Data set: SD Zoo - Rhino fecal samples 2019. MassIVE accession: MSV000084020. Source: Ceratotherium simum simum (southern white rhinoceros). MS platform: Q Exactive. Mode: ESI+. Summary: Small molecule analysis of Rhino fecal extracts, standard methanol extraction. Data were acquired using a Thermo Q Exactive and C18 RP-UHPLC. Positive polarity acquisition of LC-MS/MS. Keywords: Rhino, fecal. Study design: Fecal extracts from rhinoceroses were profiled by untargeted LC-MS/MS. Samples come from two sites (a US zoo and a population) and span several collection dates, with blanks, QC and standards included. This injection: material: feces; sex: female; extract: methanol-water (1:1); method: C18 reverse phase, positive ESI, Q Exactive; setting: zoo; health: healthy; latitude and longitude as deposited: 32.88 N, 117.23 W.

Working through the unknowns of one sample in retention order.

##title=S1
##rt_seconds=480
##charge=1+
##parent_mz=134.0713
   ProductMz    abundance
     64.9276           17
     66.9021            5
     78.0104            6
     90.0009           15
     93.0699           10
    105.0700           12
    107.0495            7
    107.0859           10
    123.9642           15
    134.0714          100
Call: Ion formula C7H8N3+; adduct and structure open. A better scan would help confirm this.

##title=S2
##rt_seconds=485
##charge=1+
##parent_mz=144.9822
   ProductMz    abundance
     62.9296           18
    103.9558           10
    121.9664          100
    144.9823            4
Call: Likely inorganic or metal-containing ion. Estimated probability 0.80.

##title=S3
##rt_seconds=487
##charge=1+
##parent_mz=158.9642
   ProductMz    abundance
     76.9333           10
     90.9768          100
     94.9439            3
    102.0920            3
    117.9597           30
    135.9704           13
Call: Likely inorganic or metal-containing ion. Estimated probability 0.80.

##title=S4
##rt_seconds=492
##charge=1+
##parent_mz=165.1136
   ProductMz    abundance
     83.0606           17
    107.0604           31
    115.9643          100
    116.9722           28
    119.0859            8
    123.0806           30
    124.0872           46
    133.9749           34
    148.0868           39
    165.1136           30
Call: Best ion formula, uncertain: C8H13N4+.

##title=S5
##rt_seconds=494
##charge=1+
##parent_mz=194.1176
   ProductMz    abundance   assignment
     58.0657           19     C3H8N+
    107.0493            2
    111.9684            3
    135.0441           59    C8H7O2+
    136.0478            3
    194.1177          100 C11H16NO2+ precursor
Call: [M]+ of C11H16NO2; best candidate, uncertain: (4-carboxyphenyl)methyl-trimethylazanium, C[N+](C)(C)Cc1ccc(C(=O)O)cc1. Estimated probability 0.58.
Structure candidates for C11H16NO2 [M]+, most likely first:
  (4-carboxyphenyl)methyl-trimethylazanium, C[N+](C)(C)Cc1ccc(C(=O)O)cc1 (58%)
  (3-carboxyphenyl)methyl-trimethylazanium, C[N+](C)(C)Cc1cccc(C(=O)O)c1 (6%)
  other (36%)

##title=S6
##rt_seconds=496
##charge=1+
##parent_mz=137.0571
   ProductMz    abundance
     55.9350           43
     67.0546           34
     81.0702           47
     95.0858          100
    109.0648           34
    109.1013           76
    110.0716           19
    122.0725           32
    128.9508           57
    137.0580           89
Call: Best ion formula, uncertain: C6H10NaO2+. May be an in-source fragment.

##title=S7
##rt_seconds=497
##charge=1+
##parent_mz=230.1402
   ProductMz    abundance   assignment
     58.0656            3     C3H8N+
    120.1382            4
    124.0868            5   C6H10N3+
    148.0869           11   C8H10N3+
    214.0585            3
    226.2119            3
    230.1406          100 C12H16N5+ precursor
Call: C12H16N5+; most likely C12H15N5 as [M+H]+. No structure assigned. A better scan would help confirm this. Estimated probability 0.83.

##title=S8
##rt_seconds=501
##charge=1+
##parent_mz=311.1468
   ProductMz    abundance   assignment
    123.0417           75  C5H8NaO2+
    137.0571           11 C6H10NaO2+
    175.0350           10
    179.0679           24 C8H12NaO3+
    181.0837           29 C8H14NaO3+
    184.8888           10
    193.0842           18 C9H14NaO3+
    237.1109           49 C11H18NaO4+
    253.1414           10 C12H22NaO4+
    311.1469          100 C14H24NaO6+ precursor
Call: C14H24NaO6+; most likely C14H24O6 as [M+Na]+. No structure assigned. Estimated probability 0.83.

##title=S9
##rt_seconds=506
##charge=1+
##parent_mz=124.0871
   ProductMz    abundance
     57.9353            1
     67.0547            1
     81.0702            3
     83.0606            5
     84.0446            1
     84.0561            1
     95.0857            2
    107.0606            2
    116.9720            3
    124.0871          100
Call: Ion formula C6H10N3+; adduct and structure open.

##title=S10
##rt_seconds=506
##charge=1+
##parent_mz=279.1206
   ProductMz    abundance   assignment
     64.9780            9
     80.9480            5
    123.0426            6  C5H8NaO2+
    221.0789            7 C10H14NaO4+
    221.1148           20 C11H18NaO3+
    257.7468            6
    262.8371            6
    279.1206          100 C13H20NaO5+ precursor
Call: Best ion formula, uncertain: C13H20NaO5+. A better scan would help confirm this. Estimated probability 0.70.

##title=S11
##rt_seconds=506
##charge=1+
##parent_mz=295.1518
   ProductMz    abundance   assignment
     90.9768           33
    123.0418           42  C5H8NaO2+
    137.0578            6 C6H10NaO2+
    158.9644           19
    179.0683           44 C8H12NaO3+
    181.0839           14 C8H14NaO3+
    195.0995           29 C9H16NaO3+
    221.1151            8 C11H18NaO3+
    237.1099           90 C11H18NaO4+
    295.1521          100 C14H24NaO5+ precursor
Call: Best ion formula, uncertain: C14H24NaO5+. Estimated probability 0.58.

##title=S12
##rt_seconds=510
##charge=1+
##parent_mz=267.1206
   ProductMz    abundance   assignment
     85.9130            5
     90.9769            6
    123.0414            9  C5H8NaO2+
    170.1172            6
    179.0695            8  C10H11O3+
    179.1046           12 C9H16NaO2+
    193.0843            8 C9H14NaO3+
    209.0788           23 C9H14NaO4+
    267.1210          100 C12H20NaO5+ precursor
Call: C12H20NaO5+; most likely C12H20O5 as [M+Na]+. No structure assigned. Estimated probability 0.86.

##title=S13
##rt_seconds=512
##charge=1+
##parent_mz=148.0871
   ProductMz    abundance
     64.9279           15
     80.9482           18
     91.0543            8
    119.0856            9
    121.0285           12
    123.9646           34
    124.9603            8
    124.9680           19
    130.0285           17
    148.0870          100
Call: Ion formula C8H10N3+; adduct and structure open. A better scan would help confirm this. Much of the strong signal is not assigned to this ion.

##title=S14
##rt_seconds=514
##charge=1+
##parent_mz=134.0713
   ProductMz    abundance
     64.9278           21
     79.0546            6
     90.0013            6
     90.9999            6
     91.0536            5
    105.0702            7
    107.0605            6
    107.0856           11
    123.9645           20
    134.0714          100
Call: Ion formula C7H8N3+; adduct and structure open. A better scan would help confirm this.

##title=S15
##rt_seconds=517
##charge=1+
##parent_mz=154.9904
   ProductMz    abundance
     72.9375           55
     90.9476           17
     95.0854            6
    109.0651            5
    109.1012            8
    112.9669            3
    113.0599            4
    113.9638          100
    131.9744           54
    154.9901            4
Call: Likely inorganic or metal-containing ion. Estimated probability 0.80.

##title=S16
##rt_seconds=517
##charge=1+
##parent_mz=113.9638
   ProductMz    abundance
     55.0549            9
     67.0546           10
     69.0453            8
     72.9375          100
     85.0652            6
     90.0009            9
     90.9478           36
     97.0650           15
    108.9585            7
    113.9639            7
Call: Reads as iron adduct ion (FeC2H4NO+). A better scan would help confirm this. Estimated probability 0.95.

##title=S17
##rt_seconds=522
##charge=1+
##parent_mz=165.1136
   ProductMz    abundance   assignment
     83.0608           28    C4H7N2+
    107.0605           51    C6H7N2+
    109.1014           14
    115.9642           93
    116.9720           21
    123.0807           35
    124.0871          100   C6H10N3+
    133.9747           23
    148.0869           59   C8H10N3+
    165.1138           65 C8H13N4+ precursor
Call: Best ion formula, uncertain: C8H13N4+. Estimated probability 0.88.

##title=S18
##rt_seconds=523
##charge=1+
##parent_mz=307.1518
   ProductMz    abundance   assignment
    193.0833            8 C9H14NaO3+
    249.1105           30 C12H18NaO4+
    307.1519          100 C15H24NaO5+ precursor
Call: C15H24NaO5+; most likely C15H24O5 as [M+Na]+. No structure assigned. A better scan would help confirm this. Estimated probability 0.87.

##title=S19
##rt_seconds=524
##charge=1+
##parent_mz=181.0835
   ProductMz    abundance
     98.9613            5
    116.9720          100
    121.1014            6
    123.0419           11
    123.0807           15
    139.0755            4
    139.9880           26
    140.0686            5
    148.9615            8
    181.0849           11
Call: Best ion formula, uncertain: C8H14NaO3+. May be an in-source fragment. Much of the strong signal is not assigned to this ion.

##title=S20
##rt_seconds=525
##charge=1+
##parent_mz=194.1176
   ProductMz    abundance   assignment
     58.0657           19     C3H8N+
    107.0493            4     C7H7O+
    109.1011            2     C8H13+
    111.9683            2
    135.0442           54    C8H7O2+
    136.0478            3
    137.0958            4    C9H13O+
    151.1125            3   C10H15O+
    153.0914            3   C9H13O2+
    194.1177          100 C11H16NO2+ precursor
Call: [M]+ of C11H16NO2; best candidate, uncertain: (4-carboxyphenyl)methyl-trimethylazanium, C[N+](C)(C)Cc1ccc(C(=O)O)cc1. Estimated probability 0.56.
Structure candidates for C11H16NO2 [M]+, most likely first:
  (4-carboxyphenyl)methyl-trimethylazanium, C[N+](C)(C)Cc1ccc(C(=O)O)cc1 (56%)
  (3-carboxyphenyl)methyl-trimethylazanium, C[N+](C)(C)Cc1cccc(C(=O)O)c1 (6%)
  other (38%)

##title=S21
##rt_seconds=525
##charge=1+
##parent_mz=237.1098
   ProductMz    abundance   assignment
    111.9794            6
    118.8829            5
    123.0416           23  C5H8NaO2+
    177.0882            6 C9H14NaO2+
    179.0681           45 C8H12NaO3+
    202.1716            5
    237.1100          100 C11H18NaO4+ precursor
Call: Best ion formula, uncertain: C11H18NaO4+. Estimated probability 0.82.

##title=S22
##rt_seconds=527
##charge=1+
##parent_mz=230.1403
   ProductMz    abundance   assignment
    124.0870            8   C6H10N3+
    137.8752            3
    148.0873           15   C8H10N3+
    149.0820            3    C7H9N4+
    178.9538            3
    230.1404          100 C12H16N5+ precursor
Call: Best ion formula, uncertain: C12H16N5+. Estimated probability 0.88.

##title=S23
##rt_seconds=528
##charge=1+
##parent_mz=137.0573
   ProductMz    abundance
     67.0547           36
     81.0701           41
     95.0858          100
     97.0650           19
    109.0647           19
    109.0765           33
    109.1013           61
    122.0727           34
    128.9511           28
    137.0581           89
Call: Best ion formula, uncertain: C6H10NaO2+. May be an in-source fragment.

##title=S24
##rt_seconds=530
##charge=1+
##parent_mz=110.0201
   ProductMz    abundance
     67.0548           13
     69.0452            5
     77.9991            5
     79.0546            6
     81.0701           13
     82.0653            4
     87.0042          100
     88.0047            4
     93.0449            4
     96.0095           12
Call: No confident match or formula.

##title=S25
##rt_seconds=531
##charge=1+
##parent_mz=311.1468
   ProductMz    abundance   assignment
    123.0418           59  C5H8NaO2+
    125.0215            9  C4H6NaO3+
    137.0577           14 C6H10NaO2+
    179.0681           19 C8H12NaO3+
    181.0842           28 C8H14NaO3+
    184.8898           14
    193.0836           23 C9H14NaO3+
    237.1108           52 C11H18NaO4+
    253.1056            9 C11H18NaO5+
    311.1467          100 C14H24NaO6+ precursor
Call: C14H24NaO6+; most likely C14H24O6 as [M+Na]+. No structure assigned. Estimated probability 0.84.

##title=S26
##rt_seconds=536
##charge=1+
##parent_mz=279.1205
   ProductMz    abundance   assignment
     53.0730            4
     59.0454            4
     99.0067            5
    123.0419            5  C5H8NaO2+
    149.0231           13    C8H5O3+
    166.7968            5
    221.1147           27 C11H18NaO3+
    279.1207          100 C13H20NaO5+ precursor
Call: Best ion formula, uncertain: C13H20NaO5+. A better scan would help confirm this. Estimated probability 0.69.

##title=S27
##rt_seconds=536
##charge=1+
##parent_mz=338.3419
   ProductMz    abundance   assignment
     57.0705           50      C4H9+
     69.0703           76      C5H9+
     71.0861           48     C5H11+
     81.0701           45      C6H9+
     83.0858           88     C6H11+
     95.0858           52     C7H11+
     97.1014           69     C7H13+
    109.1013           38     C8H13+
    135.1169           41    C10H15+
    338.3428          100 C22H44NO+ precursor
Call: C22H44NO+; most likely C22H43NO as [M+H]+. No structure assigned. Likely class: Fatty Acyls. Estimated probability 0.93.

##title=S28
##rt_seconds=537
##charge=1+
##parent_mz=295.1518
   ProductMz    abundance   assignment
     90.9767           26
    123.0418           48  C5H8NaO2+
    137.0573            8 C6H10NaO2+
    158.9642           10
    179.0683           46 C8H12NaO3+
    181.0839           13 C8H14NaO3+
    195.0994           47 C9H16NaO3+
    221.1150            9 C11H18NaO3+
    237.1101           96 C11H18NaO4+
    295.1521          100 C14H24NaO5+ precursor
Call: C14H24NaO5+; most likely C14H24O5 as [M+Na]+. No structure assigned. Estimated probability 0.81.
Structure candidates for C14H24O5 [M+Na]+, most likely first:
  CC(CC1COC(C)(C)O1)C1OC(C)(C)OC1C=O (10%)
  CC=CC1OC(C)(C)OC1C(O)C1COC(C)(C)O1 (5%)
  other (85%)

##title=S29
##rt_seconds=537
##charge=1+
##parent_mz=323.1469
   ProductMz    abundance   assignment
     71.0886            3
    123.0417            9  C5H8NaO2+
    137.0970            3    C9H13O+
    177.0895            7 C9H14NaO2+
    193.0843            7 C9H14NaO3+
    209.0792            4 C9H14NaO4+
    235.1306           17 C12H20NaO3+
    237.1115            4  C13H17O4+
    265.1048           23 C12H18NaO5+
    323.1474          100 C15H24NaO6+ precursor
Call: C15H24NaO6+; most likely C15H24O6 as [M+Na]+. No structure assigned. Estimated probability 0.85.

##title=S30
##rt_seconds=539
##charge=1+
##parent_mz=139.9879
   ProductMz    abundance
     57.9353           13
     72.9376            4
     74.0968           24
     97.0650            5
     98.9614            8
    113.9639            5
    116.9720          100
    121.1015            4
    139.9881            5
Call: Likely inorganic or metal-containing ion. Estimated probability 0.80.
